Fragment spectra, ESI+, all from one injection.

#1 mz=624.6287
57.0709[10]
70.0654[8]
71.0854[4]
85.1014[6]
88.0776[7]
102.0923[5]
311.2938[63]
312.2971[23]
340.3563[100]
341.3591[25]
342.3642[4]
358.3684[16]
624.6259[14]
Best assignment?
Likely 2-[2-hydroxyethyl(octadecyl)amino]ethyl octadecanoate, CCCCCCCCCCCCCCCCCCN(CCO)CCOC(=O)CCCCCCCCCCCCCCCCC or a close isomer (C40H81NO3, [M+H]+). Class: Fatty Acyls. Observed at 11.4 min.
Candidates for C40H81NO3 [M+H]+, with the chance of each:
2-[2-hydroxyethyl(octadecyl)amino]ethyl octadecanoate, CCCCCCCCCCCCCCCCCCN(CCO)CCOC(=O)CCCCCCCCCCCCCCCCC, p=0.70
none of these, p=0.30
Peaks:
70.0654 C4H8N+
71.0854 C5H11+
85.1014 C6H13+
311.2938 C20H39O2+
340.3563 C22H46NO+
358.3684 C22H48NO2+
624.6259 precursor

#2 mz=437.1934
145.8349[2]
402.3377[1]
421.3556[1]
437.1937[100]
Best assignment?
Tentative composition C24H30NaO6+. This scan alone may not settle the call. Observed at 11.4 min.

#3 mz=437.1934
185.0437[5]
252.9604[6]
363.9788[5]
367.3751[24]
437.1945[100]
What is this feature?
Tentative composition C24H30NaO6+. This scan alone may not settle the call. Observed at 11.4 min.

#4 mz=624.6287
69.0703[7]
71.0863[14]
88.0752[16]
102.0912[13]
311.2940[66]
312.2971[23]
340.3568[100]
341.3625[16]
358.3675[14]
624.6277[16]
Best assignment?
[M+H]+ of C40H81NO3; a weak lead is 2-[2-hydroxyethyl(octadecyl)amino]ethyl octadecanoate, CCCCCCCCCCCCCCCCCCN(CCO)CCOC(=O)CCCCCCCCCCCCCCCCC or something close to it. Class: Fatty Acyls. Observed at 11.4 min.
Candidates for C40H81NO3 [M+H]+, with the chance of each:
2-[2-hydroxyethyl(octadecyl)amino]ethyl octadecanoate, CCCCCCCCCCCCCCCCCCN(CCO)CCOC(=O)CCCCCCCCCCCCCCCCC, p=0.70
none of these, p=0.30
Peaks:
69.0703 C5H9+
71.0863 C5H11+
88.0752 C4H10NO+
102.0912 C5H12NO+
311.2940 C20H39O2+
340.3568 C22H46NO+
358.3675 C22H48NO2+
624.6277 precursor

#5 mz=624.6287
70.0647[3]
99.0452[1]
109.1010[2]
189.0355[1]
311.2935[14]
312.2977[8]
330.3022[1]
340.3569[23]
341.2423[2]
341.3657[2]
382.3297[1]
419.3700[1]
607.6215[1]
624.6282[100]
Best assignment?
[M+H]+ of C40H81NO3; a weak lead is 2-[2-hydroxyethyl(octadecyl)amino]ethyl octadecanoate, CCCCCCCCCCCCCCCCCCN(CCO)CCOC(=O)CCCCCCCCCCCCCCCCC or something close to it. Class: Fatty Acyls. Observed at 11.4 min.
Candidates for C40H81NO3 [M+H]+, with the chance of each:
2-[2-hydroxyethyl(octadecyl)amino]ethyl octadecanoate, CCCCCCCCCCCCCCCCCCN(CCO)CCOC(=O)CCCCCCCCCCCCCCCCC, p=0.67
none of these, p=0.33
Peaks:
70.0647 C4H8N+
109.1010 C8H13+
311.2935 C20H39O2+
340.3569 C22H46NO+
624.6282 precursor

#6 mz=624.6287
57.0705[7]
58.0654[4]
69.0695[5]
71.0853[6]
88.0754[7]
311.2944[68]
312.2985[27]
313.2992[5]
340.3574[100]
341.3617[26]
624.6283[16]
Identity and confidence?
[M+H]+ of C40H81NO3; a weak lead is 2-[2-hydroxyethyl(octadecyl)amino]ethyl octadecanoate, CCCCCCCCCCCCCCCCCCN(CCO)CCOC(=O)CCCCCCCCCCCCCCCCC or something close to it. Class: Fatty Acyls. Observed at 11.4 min.
Candidates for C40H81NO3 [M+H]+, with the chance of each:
2-[2-hydroxyethyl(octadecyl)amino]ethyl octadecanoate, CCCCCCCCCCCCCCCCCCN(CCO)CCOC(=O)CCCCCCCCCCCCCCCCC, p=0.70
none of these, p=0.30
Peaks:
57.0705 C4H9+
58.0654 C3H8N+
69.0695 C5H9+
71.0853 C5H11+
88.0754 C4H10NO+
311.2944 C20H39O2+
340.3574 C22H46NO+
624.6283 precursor

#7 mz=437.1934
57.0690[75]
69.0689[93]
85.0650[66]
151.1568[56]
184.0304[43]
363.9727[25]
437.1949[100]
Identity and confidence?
Ion formula C24H30NaO6+; adduct and structure open. This scan alone may not settle the call. Observed at 11.4 min.
Peaks:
57.0690 C4H9+
69.0689 C5H9+
85.0650 C5H9O+
437.1949 precursor

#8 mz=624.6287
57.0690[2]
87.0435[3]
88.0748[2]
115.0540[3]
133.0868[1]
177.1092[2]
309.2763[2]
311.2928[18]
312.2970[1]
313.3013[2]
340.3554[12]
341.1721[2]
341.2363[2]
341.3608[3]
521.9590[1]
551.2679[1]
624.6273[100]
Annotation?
[M+H]+ of C40H81NO3; a weak lead is 2-[2-hydroxyethyl(octadecyl)amino]ethyl octadecanoate, CCCCCCCCCCCCCCCCCCN(CCO)CCOC(=O)CCCCCCCCCCCCCCCCC or something close to it. Class: Fatty Acyls. Observed at 11.4 min.
Candidates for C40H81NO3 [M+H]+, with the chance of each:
2-[2-hydroxyethyl(octadecyl)amino]ethyl octadecanoate, CCCCCCCCCCCCCCCCCCN(CCO)CCOC(=O)CCCCCCCCCCCCCCCCC, p=0.66
none of these, p=0.34
Peaks:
57.0690 C4H9+
87.0435 C4H7O2+
88.0748 C4H10NO+
311.2928 C20H39O2+
340.3554 C22H46NO+
624.6273 precursor

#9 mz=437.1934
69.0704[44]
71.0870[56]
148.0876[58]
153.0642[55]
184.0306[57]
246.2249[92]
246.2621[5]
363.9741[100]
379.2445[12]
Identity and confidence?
Ion formula C24H30NaO6+; adduct and structure open. This scan alone may not settle the call. Much of the strong signal is not assigned to this ion. Observed at 11.4 min.

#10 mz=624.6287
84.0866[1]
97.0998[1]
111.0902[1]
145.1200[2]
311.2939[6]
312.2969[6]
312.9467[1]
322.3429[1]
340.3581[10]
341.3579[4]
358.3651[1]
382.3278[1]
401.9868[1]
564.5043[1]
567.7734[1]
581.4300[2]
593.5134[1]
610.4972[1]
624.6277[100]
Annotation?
Tentative composition C40H82NO3+. This scan alone may not settle the call. Observed at 11.4 min.

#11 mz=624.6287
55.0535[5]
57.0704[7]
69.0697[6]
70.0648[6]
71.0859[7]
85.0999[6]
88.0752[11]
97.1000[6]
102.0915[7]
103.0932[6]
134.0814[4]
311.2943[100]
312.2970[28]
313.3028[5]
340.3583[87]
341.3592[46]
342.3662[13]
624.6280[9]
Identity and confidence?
[M+H]+ of C40H81NO3; a weak lead is 2-[2-hydroxyethyl(octadecyl)amino]ethyl octadecanoate, CCCCCCCCCCCCCCCCCCN(CCO)CCOC(=O)CCCCCCCCCCCCCCCCC or something close to it. Class: Fatty Acyls. Observed at 11.4 min.
Candidates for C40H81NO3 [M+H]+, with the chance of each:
2-[2-hydroxyethyl(octadecyl)amino]ethyl octadecanoate, CCCCCCCCCCCCCCCCCCN(CCO)CCOC(=O)CCCCCCCCCCCCCCCCC, p=0.70
none of these, p=0.30
Peaks:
55.0535 C4H7+
57.0704 C4H9+
69.0697 C5H9+
70.0648 C4H8N+
71.0859 C5H11+
88.0752 C4H10NO+
102.0915 C5H12NO+
134.0814 C5H12NO3+
311.2943 C20H39O2+
340.3583 C22H46NO+
624.6280 precursor

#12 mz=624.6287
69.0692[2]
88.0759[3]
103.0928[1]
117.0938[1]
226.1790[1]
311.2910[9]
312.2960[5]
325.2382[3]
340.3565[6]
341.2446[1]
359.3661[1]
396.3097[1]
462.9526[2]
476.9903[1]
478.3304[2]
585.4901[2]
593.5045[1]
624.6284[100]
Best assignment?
Tentative composition C40H82NO3+. Observed at 11.5 min.

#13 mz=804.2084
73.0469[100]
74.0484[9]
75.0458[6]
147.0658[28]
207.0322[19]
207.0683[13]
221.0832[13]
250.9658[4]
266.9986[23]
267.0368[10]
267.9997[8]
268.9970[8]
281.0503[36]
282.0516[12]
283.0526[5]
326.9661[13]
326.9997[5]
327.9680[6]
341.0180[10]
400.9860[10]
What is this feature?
Likely siloxane background ion. Observed at 11.5 min.

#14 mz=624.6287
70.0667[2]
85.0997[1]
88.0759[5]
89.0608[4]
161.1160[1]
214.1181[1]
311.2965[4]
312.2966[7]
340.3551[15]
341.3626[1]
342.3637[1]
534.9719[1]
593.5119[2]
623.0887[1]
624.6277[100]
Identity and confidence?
Ion formula C40H82NO3+; adduct and structure open. This scan alone may not settle the call. Observed at 11.5 min.
Peaks:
88.0759 C4H10NO+
161.1160 C8H17O3+
340.3551 C22H46NO+
624.6277 precursor

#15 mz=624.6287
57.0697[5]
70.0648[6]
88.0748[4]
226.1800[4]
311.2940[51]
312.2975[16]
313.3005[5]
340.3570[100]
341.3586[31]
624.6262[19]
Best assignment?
Likely 2-[2-hydroxyethyl(octadecyl)amino]ethyl octadecanoate, CCCCCCCCCCCCCCCCCCN(CCO)CCOC(=O)CCCCCCCCCCCCCCCCC or a close isomer (C40H81NO3, [M+H]+). Class: Fatty Acyls. Observed at 11.5 min.
Candidates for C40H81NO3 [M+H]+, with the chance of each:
2-[2-hydroxyethyl(octadecyl)amino]ethyl octadecanoate, CCCCCCCCCCCCCCCCCCN(CCO)CCOC(=O)CCCCCCCCCCCCCCCCC, p=0.70
none of these, p=0.30
Peaks:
57.0697 C4H9+
70.0648 C4H8N+
88.0748 C4H10NO+
226.1800 C13H24NO2+
311.2940 C20H39O2+
340.3570 C22H46NO+
624.6262 precursor

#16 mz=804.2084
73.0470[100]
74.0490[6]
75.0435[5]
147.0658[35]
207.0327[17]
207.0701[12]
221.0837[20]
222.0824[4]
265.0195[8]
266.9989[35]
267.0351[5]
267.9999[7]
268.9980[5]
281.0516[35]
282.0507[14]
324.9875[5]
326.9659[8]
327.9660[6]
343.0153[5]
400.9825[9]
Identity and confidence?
Likely siloxane background ion. Observed at 11.5 min.

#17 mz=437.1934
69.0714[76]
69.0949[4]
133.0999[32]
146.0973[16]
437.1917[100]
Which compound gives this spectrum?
Tentative composition C24H30NaO6+. This scan alone may not settle the call. Observed at 11.6 min.

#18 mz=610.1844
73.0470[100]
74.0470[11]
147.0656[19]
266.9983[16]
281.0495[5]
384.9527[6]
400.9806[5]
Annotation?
Likely siloxane background ion. Observed at 11.6 min.

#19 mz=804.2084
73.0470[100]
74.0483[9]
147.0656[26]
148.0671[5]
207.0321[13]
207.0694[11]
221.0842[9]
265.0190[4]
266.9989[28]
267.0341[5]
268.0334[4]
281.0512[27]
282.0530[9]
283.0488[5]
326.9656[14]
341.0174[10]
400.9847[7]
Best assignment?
Likely siloxane background ion. Observed at 11.6 min.

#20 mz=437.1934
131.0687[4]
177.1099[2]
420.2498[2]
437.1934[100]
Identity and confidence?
Tentative composition C24H30NaO6+. This scan alone may not settle the call. Observed at 11.6 min.

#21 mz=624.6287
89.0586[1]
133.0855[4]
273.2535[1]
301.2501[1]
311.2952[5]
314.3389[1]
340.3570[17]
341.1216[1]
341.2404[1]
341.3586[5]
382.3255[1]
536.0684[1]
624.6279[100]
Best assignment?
[M+H]+ of C40H81NO3; a weak lead is 2-[2-hydroxyethyl(octadecyl)amino]ethyl octadecanoate, CCCCCCCCCCCCCCCCCCN(CCO)CCOC(=O)CCCCCCCCCCCCCCCCC or something close to it. Class: Fatty Acyls. This scan alone may not settle the call. Observed at 11.7 min.
Candidates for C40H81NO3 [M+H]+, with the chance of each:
2-[2-hydroxyethyl(octadecyl)amino]ethyl octadecanoate, CCCCCCCCCCCCCCCCCCN(CCO)CCOC(=O)CCCCCCCCCCCCCCCCC, p=0.65
none of these, p=0.35
Peaks:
311.2952 C20H39O2+
340.3570 C22H46NO+
624.6279 precursor

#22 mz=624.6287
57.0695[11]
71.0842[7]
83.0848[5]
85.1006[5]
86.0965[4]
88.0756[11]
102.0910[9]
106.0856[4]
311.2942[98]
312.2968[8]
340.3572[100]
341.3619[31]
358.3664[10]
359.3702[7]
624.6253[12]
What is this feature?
[M+H]+ of C40H81NO3; a weak lead is 2-[2-hydroxyethyl(octadecyl)amino]ethyl octadecanoate, CCCCCCCCCCCCCCCCCCN(CCO)CCOC(=O)CCCCCCCCCCCCCCCCC or something close to it. Class: Fatty Acyls. Observed at 11.7 min.
Candidates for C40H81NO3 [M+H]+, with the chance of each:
2-[2-hydroxyethyl(octadecyl)amino]ethyl octadecanoate, CCCCCCCCCCCCCCCCCCN(CCO)CCOC(=O)CCCCCCCCCCCCCCCCC, p=0.70
none of these, p=0.30
Peaks:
57.0695 C4H9+
83.0848 C6H11+
85.1006 C6H13+
86.0965 C5H12N+
88.0756 C4H10NO+
102.0910 C5H12NO+
106.0856 C4H12NO2+
311.2942 C20H39O2+
340.3572 C22H46NO+
358.3664 C22H48NO2+
624.6253 precursor

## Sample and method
Source: Tunicata
Acquired on: 6545 Q-TOF LC/MS
Preparation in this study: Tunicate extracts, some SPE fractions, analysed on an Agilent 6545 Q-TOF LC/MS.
Method: Agilent 6545 Q-TOF LC/MS
Material: tunicate
Data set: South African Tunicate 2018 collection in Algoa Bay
